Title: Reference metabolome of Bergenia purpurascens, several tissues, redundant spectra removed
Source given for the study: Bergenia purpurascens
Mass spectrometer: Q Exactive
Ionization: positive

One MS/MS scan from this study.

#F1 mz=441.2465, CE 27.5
  441.2470 | 100 [precursor]
  203.0533 | 1 [C6H12NaO6+]
  315.0138 | 1
  261.1821 | 1 [C15H26NaO2+]
Which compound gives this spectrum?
Best ion formula, uncertain: C21H38NaO8+. Confidence 0.71.
Possible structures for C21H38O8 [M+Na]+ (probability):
- C=CC(C)(O)CCC=C(C)CCC(O)C(C)(C)OC1OC(CO)C(O)C(O)C1O, p=0.25
- C=CC(C)(O)CCC(C)=CCCC(O)C(C)(C)OC1OC(CO)C(O)C(O)C1O, p=0.05
- CC12CCC(C(C)(C)OC3OC(CO)C(O)C(O)C3O)CC1C(C)(O)C(O)CC2, p=0.05
- CC1(O)CCC(O)C2(C)CCC(C(C)(C)OC3OC(CO)C(O)C(O)C3O)CC12, p=0.03
- C=CC(C)(CCC=C(C)CCC(O)C(C)(C)O)OC1OC(CO)C(O)C(O)C1O, p=0.03
- none of these, p=0.59
